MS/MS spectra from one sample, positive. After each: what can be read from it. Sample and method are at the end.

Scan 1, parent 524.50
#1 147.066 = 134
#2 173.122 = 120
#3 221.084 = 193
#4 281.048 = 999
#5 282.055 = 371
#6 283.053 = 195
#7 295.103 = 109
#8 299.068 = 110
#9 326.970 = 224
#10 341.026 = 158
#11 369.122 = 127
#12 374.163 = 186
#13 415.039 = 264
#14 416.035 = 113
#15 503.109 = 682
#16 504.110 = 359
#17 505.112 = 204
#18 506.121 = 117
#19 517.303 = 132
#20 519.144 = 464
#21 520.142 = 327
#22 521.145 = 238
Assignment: Likely siloxane background ion. Elutes at 5.9 min.

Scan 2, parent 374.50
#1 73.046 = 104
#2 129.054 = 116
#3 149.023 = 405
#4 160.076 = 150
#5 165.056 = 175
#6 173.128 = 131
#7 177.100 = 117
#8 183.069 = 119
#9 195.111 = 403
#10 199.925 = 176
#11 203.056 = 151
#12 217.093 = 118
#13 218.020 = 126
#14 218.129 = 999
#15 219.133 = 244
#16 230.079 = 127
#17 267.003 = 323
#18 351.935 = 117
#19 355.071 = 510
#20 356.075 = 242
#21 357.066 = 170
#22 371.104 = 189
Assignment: Likely siloxane background ion. A better scan would help confirm this. Elutes at 5.9 min.

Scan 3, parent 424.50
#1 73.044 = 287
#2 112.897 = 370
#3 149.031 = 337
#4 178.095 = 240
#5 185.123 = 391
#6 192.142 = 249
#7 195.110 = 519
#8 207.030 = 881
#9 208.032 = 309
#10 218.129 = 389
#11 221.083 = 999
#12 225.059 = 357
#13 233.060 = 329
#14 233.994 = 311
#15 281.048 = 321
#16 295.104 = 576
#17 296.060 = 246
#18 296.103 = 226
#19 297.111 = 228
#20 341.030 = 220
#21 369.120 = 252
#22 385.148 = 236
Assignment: Likely siloxane background ion. A better scan would help confirm this. Elutes at 5.9 min.

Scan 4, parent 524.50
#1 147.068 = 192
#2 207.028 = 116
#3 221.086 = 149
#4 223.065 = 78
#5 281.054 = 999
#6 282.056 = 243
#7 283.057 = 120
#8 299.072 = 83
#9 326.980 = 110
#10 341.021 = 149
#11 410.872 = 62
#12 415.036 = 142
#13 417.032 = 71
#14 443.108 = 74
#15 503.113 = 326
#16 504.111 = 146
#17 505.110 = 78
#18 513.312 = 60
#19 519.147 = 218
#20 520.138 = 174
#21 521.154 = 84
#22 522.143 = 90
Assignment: Likely siloxane background ion. Elutes at 5.9 min.

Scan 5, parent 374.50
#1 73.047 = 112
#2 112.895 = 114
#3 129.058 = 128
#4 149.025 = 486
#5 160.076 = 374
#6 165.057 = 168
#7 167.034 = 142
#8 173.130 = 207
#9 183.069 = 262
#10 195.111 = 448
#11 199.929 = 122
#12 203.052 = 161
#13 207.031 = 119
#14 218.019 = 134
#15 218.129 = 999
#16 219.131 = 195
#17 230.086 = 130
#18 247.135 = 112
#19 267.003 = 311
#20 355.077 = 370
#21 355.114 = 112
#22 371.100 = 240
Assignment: Likely siloxane background ion. A better scan would help confirm this. Elutes at 5.9 min.

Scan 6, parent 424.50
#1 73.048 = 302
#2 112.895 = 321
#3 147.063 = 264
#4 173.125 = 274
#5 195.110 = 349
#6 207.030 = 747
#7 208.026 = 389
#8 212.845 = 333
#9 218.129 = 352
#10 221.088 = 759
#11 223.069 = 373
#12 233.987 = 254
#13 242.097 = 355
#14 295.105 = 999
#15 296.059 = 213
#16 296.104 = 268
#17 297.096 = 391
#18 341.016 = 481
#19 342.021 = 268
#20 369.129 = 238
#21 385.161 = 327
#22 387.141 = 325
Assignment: Likely siloxane background ion. A better scan would help confirm this. Elutes at 5.9 min.

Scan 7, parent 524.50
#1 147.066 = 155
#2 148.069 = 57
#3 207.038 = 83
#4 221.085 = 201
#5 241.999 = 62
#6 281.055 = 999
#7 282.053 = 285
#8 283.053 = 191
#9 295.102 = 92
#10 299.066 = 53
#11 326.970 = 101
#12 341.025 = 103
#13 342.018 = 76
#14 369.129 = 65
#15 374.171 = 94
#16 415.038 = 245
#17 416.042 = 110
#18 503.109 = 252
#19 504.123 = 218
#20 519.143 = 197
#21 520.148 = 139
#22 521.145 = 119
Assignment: Likely siloxane background ion. Elutes at 5.9 min.

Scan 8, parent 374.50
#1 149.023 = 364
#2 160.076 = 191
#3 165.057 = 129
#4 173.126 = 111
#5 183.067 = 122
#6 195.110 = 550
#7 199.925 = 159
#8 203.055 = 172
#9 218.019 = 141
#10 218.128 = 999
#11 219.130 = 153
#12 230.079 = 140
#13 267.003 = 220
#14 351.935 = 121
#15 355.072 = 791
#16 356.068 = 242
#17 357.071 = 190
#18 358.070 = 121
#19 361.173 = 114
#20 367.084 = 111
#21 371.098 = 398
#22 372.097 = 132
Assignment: Likely siloxane background ion. A better scan would help confirm this. Elutes at 5.9 min.

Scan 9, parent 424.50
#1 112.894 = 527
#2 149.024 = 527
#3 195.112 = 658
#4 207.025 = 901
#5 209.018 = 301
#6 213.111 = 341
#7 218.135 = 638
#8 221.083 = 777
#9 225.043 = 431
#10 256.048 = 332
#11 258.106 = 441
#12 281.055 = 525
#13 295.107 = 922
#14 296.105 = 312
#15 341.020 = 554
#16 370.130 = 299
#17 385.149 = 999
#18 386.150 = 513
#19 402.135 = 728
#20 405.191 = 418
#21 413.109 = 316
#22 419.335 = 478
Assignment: Likely siloxane background ion. A better scan would help confirm this. Elutes at 5.9 min.

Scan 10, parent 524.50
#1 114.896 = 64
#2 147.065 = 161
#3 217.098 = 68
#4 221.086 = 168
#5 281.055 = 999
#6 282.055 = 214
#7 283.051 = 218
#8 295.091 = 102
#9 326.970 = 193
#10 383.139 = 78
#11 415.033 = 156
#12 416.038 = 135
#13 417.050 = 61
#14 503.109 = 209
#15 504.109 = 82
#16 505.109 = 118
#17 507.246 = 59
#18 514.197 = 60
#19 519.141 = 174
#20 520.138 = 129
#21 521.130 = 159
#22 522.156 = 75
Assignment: Likely siloxane background ion. Elutes at 5.9 min.

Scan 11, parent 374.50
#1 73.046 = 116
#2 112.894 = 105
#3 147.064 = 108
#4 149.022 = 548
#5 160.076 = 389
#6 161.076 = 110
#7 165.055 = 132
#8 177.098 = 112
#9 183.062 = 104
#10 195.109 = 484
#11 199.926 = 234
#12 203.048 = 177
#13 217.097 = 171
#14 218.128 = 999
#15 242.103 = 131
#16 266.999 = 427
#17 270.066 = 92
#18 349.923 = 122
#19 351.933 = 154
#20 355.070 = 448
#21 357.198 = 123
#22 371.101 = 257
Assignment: Likely siloxane background ion. A better scan would help confirm this. Elutes at 5.9 min.

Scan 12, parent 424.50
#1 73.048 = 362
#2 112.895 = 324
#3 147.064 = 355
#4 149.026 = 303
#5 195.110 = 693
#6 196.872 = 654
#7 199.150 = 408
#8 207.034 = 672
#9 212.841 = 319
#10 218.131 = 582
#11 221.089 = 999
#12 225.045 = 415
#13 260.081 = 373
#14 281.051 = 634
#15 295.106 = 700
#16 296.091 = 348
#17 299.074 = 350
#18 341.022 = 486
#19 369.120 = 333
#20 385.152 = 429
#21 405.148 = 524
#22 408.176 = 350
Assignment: Likely siloxane background ion. A better scan would help confirm this. Elutes at 5.9 min.

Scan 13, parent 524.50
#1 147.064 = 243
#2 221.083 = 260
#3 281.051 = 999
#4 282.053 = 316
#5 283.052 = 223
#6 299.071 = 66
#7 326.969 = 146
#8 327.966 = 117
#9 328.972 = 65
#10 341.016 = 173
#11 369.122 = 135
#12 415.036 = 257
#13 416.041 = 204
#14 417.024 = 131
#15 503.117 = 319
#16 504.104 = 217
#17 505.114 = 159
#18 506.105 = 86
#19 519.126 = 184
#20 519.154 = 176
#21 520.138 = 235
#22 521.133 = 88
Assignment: Likely siloxane background ion. A better scan would help confirm this. Elutes at 5.9 min.

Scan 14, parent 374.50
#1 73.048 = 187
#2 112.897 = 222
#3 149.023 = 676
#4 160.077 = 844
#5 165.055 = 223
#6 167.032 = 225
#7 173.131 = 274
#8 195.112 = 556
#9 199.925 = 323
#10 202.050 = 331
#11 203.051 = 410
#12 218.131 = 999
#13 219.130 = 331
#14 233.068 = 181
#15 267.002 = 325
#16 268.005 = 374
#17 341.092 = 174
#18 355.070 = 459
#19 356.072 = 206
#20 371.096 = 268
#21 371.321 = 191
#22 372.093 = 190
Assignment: Likely siloxane background ion. A better scan would help confirm this. Elutes at 5.9 min.

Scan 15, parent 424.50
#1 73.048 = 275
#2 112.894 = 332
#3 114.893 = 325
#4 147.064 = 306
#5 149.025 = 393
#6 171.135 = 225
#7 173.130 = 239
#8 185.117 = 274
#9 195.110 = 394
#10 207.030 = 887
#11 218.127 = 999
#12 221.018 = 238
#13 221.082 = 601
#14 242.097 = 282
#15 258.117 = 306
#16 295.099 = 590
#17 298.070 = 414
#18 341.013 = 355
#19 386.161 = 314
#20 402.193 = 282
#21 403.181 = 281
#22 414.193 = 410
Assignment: Likely siloxane background ion. A better scan would help confirm this. Elutes at 5.9 min.

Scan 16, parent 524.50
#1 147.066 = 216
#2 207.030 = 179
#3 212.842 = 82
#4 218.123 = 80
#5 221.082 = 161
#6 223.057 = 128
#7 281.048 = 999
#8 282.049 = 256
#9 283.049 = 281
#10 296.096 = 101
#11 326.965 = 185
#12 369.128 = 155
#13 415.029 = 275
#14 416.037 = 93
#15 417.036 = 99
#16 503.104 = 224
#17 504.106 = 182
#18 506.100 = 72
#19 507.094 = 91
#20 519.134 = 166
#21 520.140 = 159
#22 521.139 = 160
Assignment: Likely siloxane background ion. Elutes at 5.9 min.

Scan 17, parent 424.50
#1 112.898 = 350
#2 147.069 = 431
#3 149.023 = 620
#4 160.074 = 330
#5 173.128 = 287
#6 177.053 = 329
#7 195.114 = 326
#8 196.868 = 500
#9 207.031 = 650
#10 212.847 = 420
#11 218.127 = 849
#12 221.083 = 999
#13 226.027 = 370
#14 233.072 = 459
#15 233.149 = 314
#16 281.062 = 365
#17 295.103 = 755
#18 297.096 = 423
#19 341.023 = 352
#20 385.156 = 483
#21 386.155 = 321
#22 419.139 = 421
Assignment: Likely siloxane background ion. A better scan would help confirm this. Elutes at 6.0 min.

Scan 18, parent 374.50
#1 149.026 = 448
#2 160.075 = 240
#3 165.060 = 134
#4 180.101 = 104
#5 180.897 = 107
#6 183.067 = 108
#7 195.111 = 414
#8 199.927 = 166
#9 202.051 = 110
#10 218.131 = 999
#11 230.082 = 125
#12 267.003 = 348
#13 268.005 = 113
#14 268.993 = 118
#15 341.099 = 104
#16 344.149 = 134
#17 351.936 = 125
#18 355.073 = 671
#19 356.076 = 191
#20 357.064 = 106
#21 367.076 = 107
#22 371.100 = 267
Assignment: Likely siloxane background ion. A better scan would help confirm this. Elutes at 6.0 min.

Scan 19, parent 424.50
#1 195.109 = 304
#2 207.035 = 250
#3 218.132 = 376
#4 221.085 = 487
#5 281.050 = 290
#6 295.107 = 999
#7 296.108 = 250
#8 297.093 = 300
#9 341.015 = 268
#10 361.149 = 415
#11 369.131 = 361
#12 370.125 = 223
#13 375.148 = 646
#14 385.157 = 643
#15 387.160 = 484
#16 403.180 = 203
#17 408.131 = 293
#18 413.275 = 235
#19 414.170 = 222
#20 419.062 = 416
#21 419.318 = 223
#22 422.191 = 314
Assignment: Likely siloxane background ion. A better scan would help confirm this. Elutes at 6.0 min.

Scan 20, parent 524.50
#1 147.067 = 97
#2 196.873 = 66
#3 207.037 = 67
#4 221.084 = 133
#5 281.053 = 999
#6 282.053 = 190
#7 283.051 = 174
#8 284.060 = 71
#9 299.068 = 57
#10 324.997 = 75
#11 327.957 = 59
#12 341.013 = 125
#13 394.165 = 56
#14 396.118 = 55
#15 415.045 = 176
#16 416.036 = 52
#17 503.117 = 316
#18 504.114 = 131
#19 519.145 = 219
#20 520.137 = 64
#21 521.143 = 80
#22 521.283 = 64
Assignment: Likely siloxane background ion. A better scan would help confirm this. Elutes at 6.0 min.

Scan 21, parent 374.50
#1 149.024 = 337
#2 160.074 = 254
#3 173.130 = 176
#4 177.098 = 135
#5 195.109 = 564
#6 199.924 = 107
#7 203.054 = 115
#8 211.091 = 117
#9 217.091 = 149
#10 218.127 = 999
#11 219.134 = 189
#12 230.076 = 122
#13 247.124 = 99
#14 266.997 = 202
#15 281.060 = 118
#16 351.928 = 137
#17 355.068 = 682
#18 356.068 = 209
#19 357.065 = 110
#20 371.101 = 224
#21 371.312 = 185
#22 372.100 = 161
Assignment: Likely siloxane background ion. A better scan would help confirm this. Elutes at 6.0 min.

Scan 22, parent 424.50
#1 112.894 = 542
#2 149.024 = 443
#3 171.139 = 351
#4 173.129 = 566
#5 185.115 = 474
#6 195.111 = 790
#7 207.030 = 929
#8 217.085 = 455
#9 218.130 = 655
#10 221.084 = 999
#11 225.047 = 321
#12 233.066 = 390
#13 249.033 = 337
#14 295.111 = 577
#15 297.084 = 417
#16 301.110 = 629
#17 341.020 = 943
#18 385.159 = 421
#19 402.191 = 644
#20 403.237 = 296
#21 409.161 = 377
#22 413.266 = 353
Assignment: Likely siloxane background ion. A better scan would help confirm this. Elutes at 6.0 min.

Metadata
Organism: Homo sapiens
Acquired on: TripleTOF 5600+
Material: serum
Method: SWATH positive mode
Clinical group: NASH without carcinoma
Dataset: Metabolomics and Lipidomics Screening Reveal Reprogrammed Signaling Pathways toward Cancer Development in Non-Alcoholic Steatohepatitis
